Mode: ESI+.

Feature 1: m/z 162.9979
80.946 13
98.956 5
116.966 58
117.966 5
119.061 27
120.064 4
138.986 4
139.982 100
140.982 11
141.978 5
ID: Likely inorganic or metal-containing ion. Retention time: 2.0 min.

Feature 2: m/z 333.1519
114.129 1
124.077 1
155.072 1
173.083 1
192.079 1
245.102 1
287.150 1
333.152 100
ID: Likely formula C13H26O8 ([M+Na]+, ion C13H26NaO8+). A better scan would help confirm this. Retention time: 2.0 min.
Assigned peaks: m/z 173.083 C8H13O4+; m/z 287.150 C12H24NaO6+; m/z 333.152 C13H26NaO8+ precursor

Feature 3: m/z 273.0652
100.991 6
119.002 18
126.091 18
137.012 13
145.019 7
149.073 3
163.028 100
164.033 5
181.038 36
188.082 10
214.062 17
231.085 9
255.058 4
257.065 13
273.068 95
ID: Formula candidates: C9H13N4O4S+, score 0.15; C7H18N2O5PS+, score 0.08. Retention time: 2.0 min.

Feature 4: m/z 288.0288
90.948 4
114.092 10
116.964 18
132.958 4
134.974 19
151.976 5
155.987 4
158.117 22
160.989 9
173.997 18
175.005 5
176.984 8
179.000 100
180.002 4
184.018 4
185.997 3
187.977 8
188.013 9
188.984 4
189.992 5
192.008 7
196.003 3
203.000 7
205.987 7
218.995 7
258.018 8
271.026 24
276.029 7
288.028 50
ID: Reads as iron adduct ion (FeC10H16O6+). Retention time: 1.9 min.

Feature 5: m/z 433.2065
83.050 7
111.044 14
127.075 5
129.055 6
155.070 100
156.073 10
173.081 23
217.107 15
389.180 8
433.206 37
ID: Tentatively 1,4,7,14,17,20-hexaoxacyclohexacosane-8,13,21,26-tetrone, O=C1CCCCC(=O)OCCOCCOC(=O)CCCCC(=O)OCCOCCO1 (C20H32O10, [M+H]+). Class: Carboxylic acids and derivatives. Retention time: 1.8 min.
Assigned peaks: m/z 83.050 C5H7O+; m/z 111.044 C6H7O2+; m/z 127.075 C7H11O2+; m/z 129.055 C6H9O3+; m/z 173.081 C8H13O4+; m/z 217.107 C10H17O5+; m/z 389.180 C18H29O9+; m/z 433.206 C20H33O10+ precursor
Ranked candidates for C20H32O10 [M+H]+: 1,4,7,14,17,20-hexaoxacyclohexacosane-8,13,21,26-tetrone, O=C1CCCCC(=O)OCCOCCOC(=O)CCCCC(=O)OCCOCCO1, p=0.67; something else, p=0.33

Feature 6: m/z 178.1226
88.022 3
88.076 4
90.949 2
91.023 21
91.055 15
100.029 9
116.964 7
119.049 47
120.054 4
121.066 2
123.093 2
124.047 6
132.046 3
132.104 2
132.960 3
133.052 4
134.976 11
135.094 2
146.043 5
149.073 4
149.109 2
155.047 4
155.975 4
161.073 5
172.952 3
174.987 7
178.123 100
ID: Ion formula C11H16NO+; adduct and structure open. A better scan would help confirm this. Retention time: 2.0 min.

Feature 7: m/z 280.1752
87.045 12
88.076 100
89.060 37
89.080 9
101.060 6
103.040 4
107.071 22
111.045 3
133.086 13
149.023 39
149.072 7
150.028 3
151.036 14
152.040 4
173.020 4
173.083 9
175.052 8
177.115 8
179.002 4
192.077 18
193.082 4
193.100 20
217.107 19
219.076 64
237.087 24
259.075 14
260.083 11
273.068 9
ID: Tentative composition C12H26NO6+. A better scan would help confirm this. Retention time: 1.9 min.

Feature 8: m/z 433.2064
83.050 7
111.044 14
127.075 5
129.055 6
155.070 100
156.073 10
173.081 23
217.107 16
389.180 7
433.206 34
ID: Tentatively 1,4,7,14,17,20-hexaoxacyclohexacosane-8,13,21,26-tetrone, O=C1CCCCC(=O)OCCOCCOC(=O)CCCCC(=O)OCCOCCO1 (C20H32O10, [M+H]+). Class: Carboxylic acids and derivatives. Retention time: 1.9 min.
Assigned peaks: m/z 83.050 C5H7O+; m/z 111.044 C6H7O2+; m/z 127.075 C7H11O2+; m/z 129.055 C6H9O3+; m/z 173.081 C8H13O4+; m/z 217.107 C10H17O5+; m/z 389.180 C18H29O9+; m/z 433.206 C20H33O10+ precursor
Ranked candidates for C20H32O10 [M+H]+: 1,4,7,14,17,20-hexaoxacyclohexacosane-8,13,21,26-tetrone, O=C1CCCCC(=O)OCCOCCOC(=O)CCCCC(=O)OCCOCCO1, p=0.67; something else, p=0.33

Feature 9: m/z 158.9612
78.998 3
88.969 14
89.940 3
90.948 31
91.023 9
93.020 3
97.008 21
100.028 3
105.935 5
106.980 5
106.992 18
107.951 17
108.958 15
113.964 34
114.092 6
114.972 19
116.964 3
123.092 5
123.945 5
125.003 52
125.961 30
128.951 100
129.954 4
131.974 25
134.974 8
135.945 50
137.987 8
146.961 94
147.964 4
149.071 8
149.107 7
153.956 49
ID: Likely inorganic or metal-containing ion. Retention time: 1.9 min.

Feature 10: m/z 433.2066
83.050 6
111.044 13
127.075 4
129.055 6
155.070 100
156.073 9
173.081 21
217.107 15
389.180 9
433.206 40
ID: Tentatively 1,4,7,14,17,20-hexaoxacyclohexacosane-8,13,21,26-tetrone, O=C1CCCCC(=O)OCCOCCOC(=O)CCCCC(=O)OCCOCCO1 (C20H32O10, [M+H]+). Class: Carboxylic acids and derivatives. Retention time: 2.0 min.
Assigned peaks: m/z 83.050 C5H7O+; m/z 111.044 C6H7O2+; m/z 127.075 C7H11O2+; m/z 129.055 C6H9O3+; m/z 173.081 C8H13O4+; m/z 217.107 C10H17O5+; m/z 389.180 C18H29O9+; m/z 433.206 C20H33O10+ precursor
Ranked candidates for C20H32O10 [M+H]+: 1,4,7,14,17,20-hexaoxacyclohexacosane-8,13,21,26-tetrone, O=C1CCCCC(=O)OCCOCCOC(=O)CCCCC(=O)OCCOCCO1, p=0.67; something else, p=0.33

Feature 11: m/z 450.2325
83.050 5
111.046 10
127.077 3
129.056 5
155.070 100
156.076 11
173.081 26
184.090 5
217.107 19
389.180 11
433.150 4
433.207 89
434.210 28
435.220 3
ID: [M+NH4]+ of C20H32O10, probably 1,4,7,14,17,20-hexaoxacyclohexacosane-8,13,21,26-tetrone, O=C1CCCCC(=O)OCCOCCOC(=O)CCCCC(=O)OCCOCCO1. Class: Carboxylic acids and derivatives. Retention time: 2.0 min.
Assigned peaks: m/z 83.050 C5H7O+; m/z 111.046 C6H7O2+; m/z 129.056 C6H9O3+; m/z 173.081 C8H13O4+; m/z 217.107 C10H17O5+; m/z 389.180 C18H29O9+; m/z 433.207 C20H33O10+
Ranked candidates for C20H32O10 [M+NH4]+: 1,4,7,14,17,20-hexaoxacyclohexacosane-8,13,21,26-tetrone, O=C1CCCCC(=O)OCCOCCOC(=O)CCCCC(=O)OCCOCCO1, p=0.74; something else, p=0.26

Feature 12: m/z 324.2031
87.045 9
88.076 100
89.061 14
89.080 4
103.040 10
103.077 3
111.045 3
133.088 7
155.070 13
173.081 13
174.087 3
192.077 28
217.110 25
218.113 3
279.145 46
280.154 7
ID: Ion formula C14H30NO7+; adduct and structure open. A better scan would help confirm this. Retention time: 2.0 min.
Assigned peaks: m/z 87.045 C4H7O2+; m/z 89.061 C4H9O2+; m/z 103.040 C4H7O3+; m/z 173.081 C8H13O4+; m/z 279.145 C12H23O7+

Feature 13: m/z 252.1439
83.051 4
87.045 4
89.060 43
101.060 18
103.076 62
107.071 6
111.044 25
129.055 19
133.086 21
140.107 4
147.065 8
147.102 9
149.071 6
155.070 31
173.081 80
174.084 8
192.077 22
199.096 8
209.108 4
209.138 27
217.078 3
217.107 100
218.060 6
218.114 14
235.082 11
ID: Tentatively 6-[2-(2-hydroxyethoxy)ethoxy]-6-oxohexanoic acid, O=C(O)CCCCC(=O)OCCOCCO or a related isomer (C10H18O6, [M+NH4]+). Retention time: 2.0 min.
Assigned peaks: m/z 89.060 C4H9O2+; m/z 101.060 C5H9O2+; m/z 103.076 C5H11O2+; m/z 107.071 C4H11O3+; m/z 111.044 C6H7O2+; m/z 129.055 C6H9O3+; m/z 147.065 C6H11O4+; m/z 147.102 C7H15O3+; m/z 173.081 C8H13O4+; m/z 199.096 C10H15O4+; m/z 209.138 C9H21O5+; m/z 217.107 C10H17O5+
Ranked candidates for C10H18O6 [M+NH4]+: 6-[2-(2-hydroxyethoxy)ethoxy]-6-oxohexanoic acid, O=C(O)CCCCC(=O)OCCOCCO, p=0.41; bis(2-hydroxyethyl) hexanedioate, O=C(CCCCC(=O)OCCO)OCCO, p=0.22; bis(2-hydroxyethyl) 3-methylpentanedioate, CC(CC(=O)OCCO)CC(=O)OCCO, p=0.04; something else, p=0.33

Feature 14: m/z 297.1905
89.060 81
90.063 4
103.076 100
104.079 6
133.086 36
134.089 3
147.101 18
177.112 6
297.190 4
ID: Tentatively hexaethylene glycol monomethyl ether, COCCOCCOCCOCCOCCOCCO or a related isomer (C13H28O7, [M+H]+). Class: Organooxygen compounds. Retention time: 2.0 min.
Assigned peaks: m/z 89.060 C4H9O2+; m/z 103.076 C5H11O2+; m/z 147.101 C7H15O3+; m/z 177.112 C8H17O4+; m/z 297.190 C13H29O7+ precursor
Ranked candidates for C13H28O7 [M+H]+: hexaethylene glycol monomethyl ether, COCCOCCOCCOCCOCCOCCO, p=0.45; something else, p=0.55

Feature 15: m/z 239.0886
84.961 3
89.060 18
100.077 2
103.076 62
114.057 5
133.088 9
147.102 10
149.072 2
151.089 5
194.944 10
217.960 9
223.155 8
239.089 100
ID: Tentatively Lactone G (AA-DEG), O=C1CCCCC(=O)OCCOCCO1 (C10H16O5, [M+Na]+). This ion alone may not settle the call. Retention time: 2.0 min.
Assigned peaks: m/z 89.060 C4H9O2+; m/z 103.076 C5H11O2+; m/z 147.102 C7H15O3+; m/z 239.089 C10H16NaO5+ precursor

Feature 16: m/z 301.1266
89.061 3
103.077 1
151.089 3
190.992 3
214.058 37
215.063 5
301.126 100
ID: Likely formula C13H18N4O3 ([M+Na]+, ion C13H18N4NaO3+). This ion alone may not settle the call. Retention time: 1.9 min.
Assigned peaks: m/z 151.089 C8H11N2O+; m/z 214.058 C9H9N3NaO2+; m/z 301.126 C13H18N4NaO3+ precursor

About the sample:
Source: Homo sapiens
Mass spectrometer: Q Exactive
Study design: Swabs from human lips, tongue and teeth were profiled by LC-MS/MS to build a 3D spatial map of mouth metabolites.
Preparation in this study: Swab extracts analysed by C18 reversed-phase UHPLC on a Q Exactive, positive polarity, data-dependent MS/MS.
Material: mouth swab
Method: C18 RP-UHPLC, Q Exactive, positive mode
Title: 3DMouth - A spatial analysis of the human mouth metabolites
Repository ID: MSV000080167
